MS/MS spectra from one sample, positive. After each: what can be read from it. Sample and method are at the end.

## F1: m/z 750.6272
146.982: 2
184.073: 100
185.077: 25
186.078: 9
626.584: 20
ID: Tentative composition C42H87NO7P+. What was isolated is the M+2 isotope of that ion. Estimated probability 0.52. Observed at 3687 s.

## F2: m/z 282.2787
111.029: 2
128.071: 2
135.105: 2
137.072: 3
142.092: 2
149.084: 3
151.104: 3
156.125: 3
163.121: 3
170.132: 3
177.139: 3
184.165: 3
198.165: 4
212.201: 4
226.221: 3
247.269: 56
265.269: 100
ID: Ion formula C18H36NO+; adduct and structure open. A better scan would help confirm this. Much of the strong signal is not assigned to this ion. Observed at 3689 s.

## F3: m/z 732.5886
125.000: 2
184.073: 100 C5H15NO4P+
339.289: 11 C21H39O3+
340.293: 19
341.296: 12
368.324: 3
393.297: 3
591.572: 10 C39H75O3+
ID: Tentative composition C41H83NO7P+. Class: Glycerophospholipids. Estimated probability 0.81. Observed at 3694 s.

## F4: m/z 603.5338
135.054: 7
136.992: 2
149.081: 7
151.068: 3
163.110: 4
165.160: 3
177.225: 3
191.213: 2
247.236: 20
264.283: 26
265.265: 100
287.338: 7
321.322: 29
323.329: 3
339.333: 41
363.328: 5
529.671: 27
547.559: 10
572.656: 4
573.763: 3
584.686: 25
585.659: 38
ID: Tentative composition C39H71O4+. A better scan would help confirm this. Observed at 3697 s.

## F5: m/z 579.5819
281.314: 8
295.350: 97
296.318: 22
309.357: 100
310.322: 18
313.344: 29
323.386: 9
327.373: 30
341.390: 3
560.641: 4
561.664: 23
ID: Ion formula C37H75N2O2+; adduct and structure open. A better scan would help confirm this. Much of the strong signal is not assigned to this ion. Observed at 3704 s.

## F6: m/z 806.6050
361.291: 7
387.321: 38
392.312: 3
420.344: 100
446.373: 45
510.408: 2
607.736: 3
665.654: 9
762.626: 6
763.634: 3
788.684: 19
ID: Tentative composition C47H85NO7P+. A better scan would help confirm this. Observed at 3711 s.

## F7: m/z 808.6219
91.054: 6 C7H7+
93.070: 6 C7H9+
95.085: 12 C7H11+
97.101: 6 C7H13+
105.070: 3
107.086: 6 C8H11+
109.101: 9 C8H13+
111.117: 3
119.086: 4
121.101: 9 C9H13+
131.085: 3
133.101: 3
135.117: 5 C10H15+
146.982: 40
184.074: 100 C5H15NO4P+
262.253: 14 C18H32N+
264.269: 9 C18H34N+
337.274: 6 C21H37O3+
339.289: 5 C21H39O3+
356.295: 16 C24H38NO+
362.278: 5
363.286: 4
387.289: 14 C25H39O3+
388.293: 24
389.297: 13
390.275: 3
391.322: 8 C25H43O3+
419.353: 25 C27H47O3+
420.321: 4
421.327: 5
492.384: 3
603.530: 14
625.515: 27 C34H74O7P+
628.600: 4
667.603: 57 C45H79O3+
749.543: 11
ID: Tentative composition C47H87NO7P+. Estimated probability 0.84. Observed at 3718 s.

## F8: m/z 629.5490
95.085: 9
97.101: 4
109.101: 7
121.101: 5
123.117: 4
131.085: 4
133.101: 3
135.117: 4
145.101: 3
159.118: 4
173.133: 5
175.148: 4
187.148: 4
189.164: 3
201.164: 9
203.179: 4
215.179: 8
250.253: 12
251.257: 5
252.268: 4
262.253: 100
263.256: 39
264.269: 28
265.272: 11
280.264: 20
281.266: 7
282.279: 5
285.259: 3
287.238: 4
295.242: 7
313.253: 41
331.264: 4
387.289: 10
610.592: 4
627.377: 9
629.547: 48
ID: Tentative composition C41H73O4+. A better scan would help confirm this. Much of the strong signal is not assigned to this ion. Observed at 3720 s.

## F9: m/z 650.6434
95.085: 13 C7H11+
97.101: 7 C7H13+
109.101: 10 C8H13+
111.117: 4
123.117: 4
254.284: 8 C17H36N+
266.284: 61 C18H36N+
284.295: 89 C18H38NO+
294.313: 3
302.307: 4 C18H40NO2+
312.326: 4
331.336: 2
366.373: 4
614.623: 16 C42H80NO+
632.634: 100 C42H82NO2+
650.641: 16 C42H84NO3+ (precursor)
ID: A weak lead: Cer 42:1;O2, C42H83NO3, [M+H]+. Estimated probability 0.66. Observed at 3730 s.

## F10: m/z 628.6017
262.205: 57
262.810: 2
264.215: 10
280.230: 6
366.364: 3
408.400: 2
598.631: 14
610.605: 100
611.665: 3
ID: Ion formula C42H78NO2+; adduct and structure open. A better scan would help confirm this. Much of the strong signal is not assigned to this ion. Observed at 3736 s.

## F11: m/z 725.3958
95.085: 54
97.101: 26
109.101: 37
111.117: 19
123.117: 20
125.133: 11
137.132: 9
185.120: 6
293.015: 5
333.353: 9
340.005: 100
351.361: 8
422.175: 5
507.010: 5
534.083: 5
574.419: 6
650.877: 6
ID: Low-mass fragments fit 137.132 C10H17+, 125.133 C9H17+, 123.117 C9H15+, 111.117 C8H15+, 109.101 C8H13+, 97.101 C7H13+, 95.085 C7H11+. Observed at 3739 s.

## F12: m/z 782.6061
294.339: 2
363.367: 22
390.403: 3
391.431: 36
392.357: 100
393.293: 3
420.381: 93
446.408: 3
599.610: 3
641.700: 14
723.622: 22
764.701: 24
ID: Ion formula C45H85NO7P+; adduct and structure open. A better scan would help confirm this. Observed at 3740 s.

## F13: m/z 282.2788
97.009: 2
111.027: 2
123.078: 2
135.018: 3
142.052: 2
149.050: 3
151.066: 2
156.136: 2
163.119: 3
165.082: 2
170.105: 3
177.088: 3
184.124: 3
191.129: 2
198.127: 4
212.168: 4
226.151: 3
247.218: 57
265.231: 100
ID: Ion formula C18H36NO+; adduct and structure open. A better scan would help confirm this. Much of the strong signal is not assigned to this ion. Observed at 3747 s.

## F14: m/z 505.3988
93.048: 23
93.988: 23
95.085: 95 C7H11+
97.101: 46 C7H13+
109.101: 100 C8H13+
111.117: 35 C8H15+
121.101: 30 C9H13+
123.117: 57 C9H15+
135.117: 31 C10H15+
137.132: 32 C10H17+
151.148: 54 C11H19+
164.885: 21
195.161: 30
217.776: 23
219.833: 24
241.214: 22
249.940: 25
283.319: 47
377.850: 27
435.047: 32
455.453: 41
494.030: 26
494.863: 23
ID: Tentative composition C30H53N2O4+. A better scan would help confirm this. Estimated probability 0.69. Observed at 3750 s.

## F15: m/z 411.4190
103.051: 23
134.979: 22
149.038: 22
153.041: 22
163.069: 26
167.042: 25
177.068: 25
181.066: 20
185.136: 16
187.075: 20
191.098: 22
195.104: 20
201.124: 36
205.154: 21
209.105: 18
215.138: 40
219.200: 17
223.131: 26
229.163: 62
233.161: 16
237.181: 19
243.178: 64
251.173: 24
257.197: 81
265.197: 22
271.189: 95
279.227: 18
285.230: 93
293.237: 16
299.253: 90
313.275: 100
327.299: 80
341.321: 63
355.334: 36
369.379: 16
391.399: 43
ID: Tentative composition C27H55O2+. A better scan would help confirm this. Much of the strong signal is not assigned to this ion. Observed at 3760 s.

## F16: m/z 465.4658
95.085: 11 C7H11+
97.101: 9 C7H13+
103.075: 2
109.101: 8 C8H13+
111.117: 5 C8H15+
121.101: 2
123.117: 6 C9H15+
125.096: 2 C8H13O+
125.133: 3 C9H17+
135.117: 3 C10H15+
137.133: 3 C10H17+
139.112: 3 C9H15O+
149.133: 3 C11H17+
151.148: 2
153.128: 3 C10H17O+
163.148: 3 C12H19+
167.143: 3 C11H19O+
177.164: 2
181.159: 2
191.180: 1
195.175: 2
201.185: 1
209.190: 1
215.201: 1
229.217: 1
243.232: 1
257.247: 2
285.279: 1
299.295: 1
313.310: 2
373.383: 1
375.399: 2
391.394: 3 C27H51O+
393.408: 2 C27H53O+
411.420: 54 C27H55O2+
465.467: 100 C31H61O2+ (precursor)
ID: Tentative composition C31H61O2+. This ion alone may not settle the call. Estimated probability 0.67. Observed at 3760 s.

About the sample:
Source: Homo sapiens
Mass spectrometer: LTQ Orbitrap Velos
Preparation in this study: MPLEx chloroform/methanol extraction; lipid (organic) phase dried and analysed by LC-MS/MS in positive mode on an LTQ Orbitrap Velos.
Run details: method: lipidomics, positive mode; treatment: MERS-CoV delta16 mutant infection; material: Calu-3 2B4 cells; time: 18 hours
Dataset: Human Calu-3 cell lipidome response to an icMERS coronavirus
